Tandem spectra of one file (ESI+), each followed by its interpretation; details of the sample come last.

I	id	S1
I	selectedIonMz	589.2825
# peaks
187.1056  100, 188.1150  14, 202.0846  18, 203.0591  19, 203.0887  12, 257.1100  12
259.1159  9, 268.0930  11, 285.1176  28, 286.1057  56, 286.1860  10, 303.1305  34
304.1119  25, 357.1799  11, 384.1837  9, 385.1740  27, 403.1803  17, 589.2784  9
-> Best ion formula, uncertain: C24H41N6O11+. Estimated probability 0.55. Retention time: 1.0 min.

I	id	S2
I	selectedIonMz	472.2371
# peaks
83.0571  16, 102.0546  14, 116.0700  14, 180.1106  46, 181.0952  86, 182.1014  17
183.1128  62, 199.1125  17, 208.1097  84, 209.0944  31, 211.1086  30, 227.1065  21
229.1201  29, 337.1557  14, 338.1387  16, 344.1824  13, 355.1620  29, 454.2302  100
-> Fragments: 454.2302 C20H32N5O7+, 208.1097 C15H14N+, 183.1128 C9H15N2O2+, 181.0952 C9H13N2O2+. Best ion formula, uncertain: C20H34N5O8+. Estimated probability 0.72. Retention time: 1.2 min.
Structure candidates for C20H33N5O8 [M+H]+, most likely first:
  CC(C)C(NC(=O)C(CCC(=O)O)NC(=O)C1CCCN1C(=O)C(N)CCC(N)=O)C(=O)O (in silico), p=0.13
  CC(C)C(NC(=O)C(CCC(=O)O)NC(=O)C(CCC(N)=O)NC(=O)C1CCCN1)C(=O)O (in silico), p=0.03
  something else, p=0.84

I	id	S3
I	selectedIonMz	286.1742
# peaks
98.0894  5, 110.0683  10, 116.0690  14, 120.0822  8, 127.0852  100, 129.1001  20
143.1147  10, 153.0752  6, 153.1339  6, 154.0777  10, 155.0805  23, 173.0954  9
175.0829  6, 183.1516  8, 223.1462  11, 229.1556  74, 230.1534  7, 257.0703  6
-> Best ion formula, uncertain: C13H24N3O4+. Estimated probability 0.58. Retention time: 1.0 min.
Structure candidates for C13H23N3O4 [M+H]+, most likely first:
  Gly-Pro-Ile, CCC(C)C(NC(=O)C1CCCN1C(=O)CN)C(=O)O, p=0.19
  Gly-Pro-Leu, CC(C)CC(NC(=O)C1CCCN1C(=O)CN)C(=O)O, p=0.13
  something else, p=0.68

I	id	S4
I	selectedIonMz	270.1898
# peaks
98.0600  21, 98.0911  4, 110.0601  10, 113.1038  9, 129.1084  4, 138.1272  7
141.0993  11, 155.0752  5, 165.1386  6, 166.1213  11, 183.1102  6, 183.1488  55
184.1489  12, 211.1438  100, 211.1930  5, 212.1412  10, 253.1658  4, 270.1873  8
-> Assigned ions: 211.1438 C11H19N2O2+, 183.1488 C10H19N2O+, 98.0600 C5H8NO+. [M+H]+ of C12H23N5O2; a weak lead is cyclo(L-Leu-Arg), CC(C)CC1NC(=O)C(CCCNC(=N)N)NC1=O or something close to it. Class: Carboxylic acids and derivatives. Estimated probability 0.60. Retention time: 1.0 min.
Structure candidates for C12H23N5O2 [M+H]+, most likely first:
  cyclo(L-Leu-Arg), CC(C)CC1NC(=O)C(CCCNC(=N)N)NC1=O, p=0.60
  CCC(C)C1NC(=O)C(CCCNC(=N)N)NC1=O (in silico), p=0.05
  something else, p=0.35

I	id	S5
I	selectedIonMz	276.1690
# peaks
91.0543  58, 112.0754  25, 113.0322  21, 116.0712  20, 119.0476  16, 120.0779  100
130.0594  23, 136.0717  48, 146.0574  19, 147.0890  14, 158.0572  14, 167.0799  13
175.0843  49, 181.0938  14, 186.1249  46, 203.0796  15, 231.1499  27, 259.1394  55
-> Composition C15H22N3O2+; not identified further. A better scan would help confirm this. Retention time: 0.8 min.

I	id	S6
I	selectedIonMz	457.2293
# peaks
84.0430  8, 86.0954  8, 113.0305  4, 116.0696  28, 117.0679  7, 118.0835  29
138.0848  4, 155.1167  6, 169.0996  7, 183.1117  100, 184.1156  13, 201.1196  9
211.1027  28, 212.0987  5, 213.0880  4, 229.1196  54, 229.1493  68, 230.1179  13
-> Best ion formula, uncertain: C20H33N4O8+. Estimated probability 0.58. Retention time: 1.0 min.

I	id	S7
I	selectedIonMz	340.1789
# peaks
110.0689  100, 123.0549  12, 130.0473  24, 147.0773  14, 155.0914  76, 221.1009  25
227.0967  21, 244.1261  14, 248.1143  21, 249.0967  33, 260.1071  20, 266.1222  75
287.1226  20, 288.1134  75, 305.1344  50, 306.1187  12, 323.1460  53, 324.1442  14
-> Likely metal adduct ion. Estimated probability 0.62. Retention time: 1.2 min.

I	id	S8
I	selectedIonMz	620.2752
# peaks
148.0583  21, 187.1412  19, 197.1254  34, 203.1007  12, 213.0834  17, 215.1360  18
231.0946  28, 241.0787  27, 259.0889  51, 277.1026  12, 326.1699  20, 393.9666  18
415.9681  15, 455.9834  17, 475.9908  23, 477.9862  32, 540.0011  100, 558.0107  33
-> Likely formula C25H41N5O13 ([M+H]+, ion C25H42N5O13+). Class: Polypeptides. Estimated probability 0.98. Retention time: 0.8 min.

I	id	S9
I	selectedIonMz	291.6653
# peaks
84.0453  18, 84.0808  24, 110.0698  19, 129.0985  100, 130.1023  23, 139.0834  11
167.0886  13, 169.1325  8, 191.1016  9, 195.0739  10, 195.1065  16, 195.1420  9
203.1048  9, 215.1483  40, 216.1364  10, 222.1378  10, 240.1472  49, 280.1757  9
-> Low-mass fragments fit 84.0808 C5H10N+, 84.0453 C4H6NO+. Commonly read as 84.0808 (lysine or pipecolate immonium), 84.0453 (glutamate or glutamine fragment), though other structures fit. Retention time: 0.9 min.

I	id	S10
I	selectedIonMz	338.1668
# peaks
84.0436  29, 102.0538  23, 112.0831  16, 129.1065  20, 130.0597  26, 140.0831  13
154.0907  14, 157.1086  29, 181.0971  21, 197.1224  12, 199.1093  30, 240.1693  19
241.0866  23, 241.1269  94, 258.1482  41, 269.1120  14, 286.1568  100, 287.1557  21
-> Low-mass fragments fit 102.0538 C4H8NO2+. Retention time: 0.7 min.

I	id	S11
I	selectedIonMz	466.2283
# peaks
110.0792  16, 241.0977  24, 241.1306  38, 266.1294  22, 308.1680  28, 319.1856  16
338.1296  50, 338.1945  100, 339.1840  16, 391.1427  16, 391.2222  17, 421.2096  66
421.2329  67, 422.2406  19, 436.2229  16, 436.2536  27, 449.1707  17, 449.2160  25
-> Likely formula C19H33N5O7 ([M+Na]+, ion C19H33N5NaO7+). A better scan would help confirm this. Estimated probability 0.73. Retention time: 1.0 min.

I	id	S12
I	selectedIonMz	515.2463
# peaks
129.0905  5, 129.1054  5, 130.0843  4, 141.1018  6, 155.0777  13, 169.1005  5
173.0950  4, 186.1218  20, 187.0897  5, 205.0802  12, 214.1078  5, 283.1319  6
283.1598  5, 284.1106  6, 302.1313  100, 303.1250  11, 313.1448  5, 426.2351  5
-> Likely formula C21H34N6O9 ([M+H]+, ion C21H35N6O9+). Class: Carboxylic acids and derivatives. A better scan would help confirm this. Estimated probability 0.92. Retention time: 0.9 min.
Structure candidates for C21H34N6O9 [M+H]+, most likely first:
  CC(C)C(NC(=O)C(N)CC(N)=O)C(=O)N1CCCC1C(=O)NCC(=O)NC(CCC(=O)O)C(=O)O (in silico), p=0.19
  something else, p=0.81

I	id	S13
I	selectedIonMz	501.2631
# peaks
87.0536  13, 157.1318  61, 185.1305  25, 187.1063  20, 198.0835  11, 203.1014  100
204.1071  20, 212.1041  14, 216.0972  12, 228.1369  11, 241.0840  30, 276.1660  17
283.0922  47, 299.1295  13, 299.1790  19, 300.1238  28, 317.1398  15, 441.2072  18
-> Likely formula C21H36N6O8 ([M+H]+, ion C21H37N6O8+). Class: Polypeptides. A better scan would help confirm this. Estimated probability 0.92. Retention time: 0.7 min.
Structure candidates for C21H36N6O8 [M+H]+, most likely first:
  CC(C)CC(NC(=O)C(C)N)C(=O)NC(CC(N)=O)C(=O)N1CCCC1C(=O)NC(CO)C(=O)O (in silico), p=0.06
  CCC(C)C(NC(=O)C(C)N)C(=O)NC(CC(N)=O)C(=O)N1CCCC1C(=O)NC(CO)C(=O)O (in silico), p=0.04
  something else, p=0.90

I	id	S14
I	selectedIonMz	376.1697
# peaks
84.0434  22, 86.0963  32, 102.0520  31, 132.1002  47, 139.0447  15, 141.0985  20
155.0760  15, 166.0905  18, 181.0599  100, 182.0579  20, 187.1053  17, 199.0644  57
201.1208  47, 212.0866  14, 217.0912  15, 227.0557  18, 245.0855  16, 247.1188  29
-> Likely formula C15H25N3O8 ([M+H]+, ion C15H26N3O8+). A better scan would help confirm this. Estimated probability 0.87. Retention time: 1.0 min.
Structure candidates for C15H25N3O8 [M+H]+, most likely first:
  Asp-Glu-Leu, CC(C)CC(NC(=O)C(CCC(=O)O)NC(=O)C(N)CC(=O)O)C(=O)O, p=0.08
  Asp-Glu-Ile, CCC(C)C(NC(=O)C(CCC(=O)O)NC(=O)C(N)CC(=O)O)C(=O)O, p=0.05
  Glu-Asp-Ile, CCC(C)C(NC(=O)C(CC(=O)O)NC(=O)C(N)CCC(=O)O)C(=O)O, p=0.03
  something else, p=0.84

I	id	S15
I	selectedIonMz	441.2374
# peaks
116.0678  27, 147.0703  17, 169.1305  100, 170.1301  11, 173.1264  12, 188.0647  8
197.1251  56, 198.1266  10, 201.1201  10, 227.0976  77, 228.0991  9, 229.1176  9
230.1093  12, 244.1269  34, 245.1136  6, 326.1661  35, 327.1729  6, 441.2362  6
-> Fragments: 244.1269 C10H18N3O4+, 229.1176 C10H17N2O4+, 227.0976 C5H15N4O6+, 197.1251 C5H17N4O4+, 188.0647 C6H10N3O4+, 173.1264 C8H17N2O2+. Likely formula C20H32N4O7 ([M+H]+, ion C20H33N4O7+). Class: Polypeptides. Estimated probability 0.96. Retention time: 1.1 min.
Structure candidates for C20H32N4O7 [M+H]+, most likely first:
  CC(C)C(NC(=O)C1CCCN1)C(=O)NC(CCC(=O)O)C(=O)N1CCCC1C(=O)O (in silico), p=0.22
  something else, p=0.78

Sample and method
Organism: Staphylococcus aureus
Acquired on: impact
Sample: strain: D592; time: 3.00 h; medium: RPMI + 10% LB; method: positive polarity, MS2
Title: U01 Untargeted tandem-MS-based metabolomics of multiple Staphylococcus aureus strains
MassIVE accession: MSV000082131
